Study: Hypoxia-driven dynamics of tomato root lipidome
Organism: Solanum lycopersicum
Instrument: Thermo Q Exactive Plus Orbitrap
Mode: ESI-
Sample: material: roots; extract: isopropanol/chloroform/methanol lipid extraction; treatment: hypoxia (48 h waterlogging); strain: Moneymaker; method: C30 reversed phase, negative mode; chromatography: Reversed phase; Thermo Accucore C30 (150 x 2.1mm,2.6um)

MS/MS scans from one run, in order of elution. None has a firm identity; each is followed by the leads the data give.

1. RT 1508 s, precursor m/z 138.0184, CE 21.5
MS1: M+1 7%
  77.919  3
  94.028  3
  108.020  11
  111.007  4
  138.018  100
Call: Reads as inorganic or metal-containing ion. A better scan would help confirm this. Confidence 0.78.

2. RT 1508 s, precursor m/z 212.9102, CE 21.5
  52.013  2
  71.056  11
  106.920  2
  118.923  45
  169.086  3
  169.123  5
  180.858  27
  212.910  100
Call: Reads as inorganic or metal-containing ion. Confidence 0.80.

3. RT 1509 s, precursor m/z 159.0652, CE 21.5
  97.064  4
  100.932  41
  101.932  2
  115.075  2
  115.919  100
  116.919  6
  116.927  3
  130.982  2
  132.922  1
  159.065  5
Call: Reads as inorganic or metal-containing ion. Confidence 0.80. The spectrum may be mixed.

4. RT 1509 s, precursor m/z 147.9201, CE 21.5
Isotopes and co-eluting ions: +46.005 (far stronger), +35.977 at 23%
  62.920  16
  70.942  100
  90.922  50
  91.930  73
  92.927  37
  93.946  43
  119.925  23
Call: Reads as inorganic or metal-containing ion. Confidence 0.80.

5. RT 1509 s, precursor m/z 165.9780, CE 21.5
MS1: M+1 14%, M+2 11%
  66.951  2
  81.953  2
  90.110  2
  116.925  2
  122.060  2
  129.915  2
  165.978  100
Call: Reads as inorganic or metal-containing ion. Confidence 0.65.

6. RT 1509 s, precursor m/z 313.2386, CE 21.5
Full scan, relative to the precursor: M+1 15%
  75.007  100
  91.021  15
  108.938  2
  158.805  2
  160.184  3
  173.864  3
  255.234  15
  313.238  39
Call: Likely formula C18H34O4 ([M-H]-, ion C18H33O4-). Much of the strong signal is not assigned to this ion.

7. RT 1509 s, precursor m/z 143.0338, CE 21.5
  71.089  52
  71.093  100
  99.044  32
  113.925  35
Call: Reads as inorganic or metal-containing ion. A better scan would help confirm this. Confidence 0.78. The spectrum may be mixed.

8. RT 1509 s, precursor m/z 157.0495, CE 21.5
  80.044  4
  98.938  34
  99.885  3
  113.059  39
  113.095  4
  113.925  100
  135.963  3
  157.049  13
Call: Reads as inorganic or metal-containing ion. Confidence 0.80. The spectrum may be mixed.

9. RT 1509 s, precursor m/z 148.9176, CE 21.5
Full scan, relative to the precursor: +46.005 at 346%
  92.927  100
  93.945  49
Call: Reads as inorganic or metal-containing ion. A better scan would help confirm this. Confidence 0.78.

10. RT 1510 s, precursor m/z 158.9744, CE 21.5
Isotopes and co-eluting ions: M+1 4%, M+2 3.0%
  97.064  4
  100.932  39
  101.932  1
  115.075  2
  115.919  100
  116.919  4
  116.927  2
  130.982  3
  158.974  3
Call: Reads as inorganic or metal-containing ion. Confidence 0.80.

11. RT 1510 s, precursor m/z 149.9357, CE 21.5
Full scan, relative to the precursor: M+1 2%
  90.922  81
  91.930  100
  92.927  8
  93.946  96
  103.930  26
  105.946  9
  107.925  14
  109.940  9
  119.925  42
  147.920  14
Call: Reads as inorganic or metal-containing ion. Confidence 0.80.

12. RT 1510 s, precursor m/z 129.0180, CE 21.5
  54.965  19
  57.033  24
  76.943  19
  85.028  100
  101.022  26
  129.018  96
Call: Reads as inorganic or metal-containing ion. A better scan would help confirm this. Confidence 0.78. The spectrum may be mixed.

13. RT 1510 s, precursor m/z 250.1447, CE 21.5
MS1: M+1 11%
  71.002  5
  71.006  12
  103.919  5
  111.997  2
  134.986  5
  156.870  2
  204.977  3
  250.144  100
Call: Reads as inorganic or metal-containing ion. A better scan would help confirm this. Confidence 0.78.

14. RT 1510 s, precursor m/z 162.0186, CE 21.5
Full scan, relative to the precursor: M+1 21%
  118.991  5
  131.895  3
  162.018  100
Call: Reads as inorganic or metal-containing ion. A better scan would help confirm this. Confidence 0.78.

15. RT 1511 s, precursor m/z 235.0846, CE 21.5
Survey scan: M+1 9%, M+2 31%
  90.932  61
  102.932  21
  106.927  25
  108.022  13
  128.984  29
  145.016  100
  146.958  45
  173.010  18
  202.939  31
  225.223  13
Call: Reads as inorganic or metal-containing ion. A better scan would help confirm this. Confidence 0.78.

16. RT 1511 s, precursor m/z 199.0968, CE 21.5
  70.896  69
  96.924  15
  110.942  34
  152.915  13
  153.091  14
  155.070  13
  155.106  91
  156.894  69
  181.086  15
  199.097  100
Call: Losses from the precursor: CO2 to 155.106. The spectrum may be mixed.

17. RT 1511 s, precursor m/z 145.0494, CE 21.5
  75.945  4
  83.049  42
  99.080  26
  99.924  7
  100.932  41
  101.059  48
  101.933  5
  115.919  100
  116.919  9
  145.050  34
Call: Reads as inorganic or metal-containing ion. A better scan would help confirm this. Confidence 0.78. The spectrum may be mixed.

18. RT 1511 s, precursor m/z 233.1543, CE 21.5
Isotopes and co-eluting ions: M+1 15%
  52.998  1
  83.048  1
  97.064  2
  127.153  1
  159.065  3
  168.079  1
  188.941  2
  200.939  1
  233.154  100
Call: Reads as inorganic or metal-containing ion. A better scan would help confirm this. Confidence 0.78.

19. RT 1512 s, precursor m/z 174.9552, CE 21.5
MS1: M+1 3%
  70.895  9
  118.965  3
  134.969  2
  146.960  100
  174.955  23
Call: Reads as inorganic or metal-containing ion. A better scan would help confirm this. Confidence 0.78.

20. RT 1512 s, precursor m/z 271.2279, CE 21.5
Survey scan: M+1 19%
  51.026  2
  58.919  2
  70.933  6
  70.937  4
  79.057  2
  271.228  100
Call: Best ion formula, uncertain: C16H31O3-.

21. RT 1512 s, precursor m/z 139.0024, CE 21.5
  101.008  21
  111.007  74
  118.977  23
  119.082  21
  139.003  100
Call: Reads as inorganic or metal-containing ion. A better scan would help confirm this. Confidence 0.78. The spectrum may be mixed.

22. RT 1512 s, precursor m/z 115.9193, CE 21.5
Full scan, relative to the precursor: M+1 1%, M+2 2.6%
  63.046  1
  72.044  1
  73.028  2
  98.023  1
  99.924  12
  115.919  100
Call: Reads as inorganic or metal-containing ion. Confidence 0.80.

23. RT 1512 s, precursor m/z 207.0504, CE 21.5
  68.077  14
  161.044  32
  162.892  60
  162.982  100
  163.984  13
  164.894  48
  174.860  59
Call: Reads as inorganic or metal-containing ion. Confidence 0.80. The spectrum may be mixed.

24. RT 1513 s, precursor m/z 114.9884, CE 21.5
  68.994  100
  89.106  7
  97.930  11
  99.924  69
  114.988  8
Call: Reads as inorganic or metal-containing ion. A better scan would help confirm this. Confidence 0.78. The spectrum may be mixed.

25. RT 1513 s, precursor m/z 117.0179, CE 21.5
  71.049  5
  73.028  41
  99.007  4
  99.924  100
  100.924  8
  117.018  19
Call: Reads as inorganic or metal-containing ion. Confidence 0.80. The spectrum may be mixed.

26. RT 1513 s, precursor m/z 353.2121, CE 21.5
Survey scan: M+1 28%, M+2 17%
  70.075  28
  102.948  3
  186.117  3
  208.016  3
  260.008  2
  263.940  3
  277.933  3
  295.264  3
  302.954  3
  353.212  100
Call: Best ion formula, uncertain: C23H29O3-. A better scan would help confirm this.

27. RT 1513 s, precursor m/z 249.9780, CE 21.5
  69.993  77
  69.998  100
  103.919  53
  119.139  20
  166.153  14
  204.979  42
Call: Reads as inorganic or metal-containing ion. A better scan would help confirm this. Confidence 0.78.

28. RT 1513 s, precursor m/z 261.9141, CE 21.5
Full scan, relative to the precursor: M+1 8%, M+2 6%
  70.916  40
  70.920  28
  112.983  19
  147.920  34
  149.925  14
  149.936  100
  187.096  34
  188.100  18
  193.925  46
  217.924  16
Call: Reads as inorganic or metal-containing ion. Confidence 0.80.

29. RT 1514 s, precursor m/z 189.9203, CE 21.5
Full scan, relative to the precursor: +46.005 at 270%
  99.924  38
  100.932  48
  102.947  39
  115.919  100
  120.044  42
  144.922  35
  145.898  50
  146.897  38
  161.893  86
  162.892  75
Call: Reads as inorganic or metal-containing ion. Confidence 0.80.

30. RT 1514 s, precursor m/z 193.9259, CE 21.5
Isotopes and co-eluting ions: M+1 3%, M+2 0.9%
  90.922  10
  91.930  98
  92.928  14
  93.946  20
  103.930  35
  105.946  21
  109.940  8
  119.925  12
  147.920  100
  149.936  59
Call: Reads as inorganic or metal-containing ion. Confidence 0.80.

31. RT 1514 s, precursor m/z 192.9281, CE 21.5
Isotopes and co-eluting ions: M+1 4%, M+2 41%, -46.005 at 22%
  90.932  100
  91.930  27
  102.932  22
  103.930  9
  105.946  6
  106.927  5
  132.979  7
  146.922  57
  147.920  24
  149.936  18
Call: Reads as inorganic or metal-containing ion. Confidence 0.80.

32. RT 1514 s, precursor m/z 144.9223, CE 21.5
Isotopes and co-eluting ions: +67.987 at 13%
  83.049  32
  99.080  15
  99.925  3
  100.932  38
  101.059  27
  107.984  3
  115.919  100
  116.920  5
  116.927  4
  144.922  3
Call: Reads as inorganic or metal-containing ion. Confidence 0.80.

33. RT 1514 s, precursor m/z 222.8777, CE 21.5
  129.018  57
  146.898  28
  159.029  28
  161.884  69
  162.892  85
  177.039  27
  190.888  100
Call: Reads as inorganic or metal-containing ion. Confidence 0.80. The spectrum may be mixed.

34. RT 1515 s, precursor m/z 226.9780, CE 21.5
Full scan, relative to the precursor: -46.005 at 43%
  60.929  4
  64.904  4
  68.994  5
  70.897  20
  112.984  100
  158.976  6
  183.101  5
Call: Reads as inorganic or metal-containing ion. A better scan would help confirm this. Confidence 0.78.
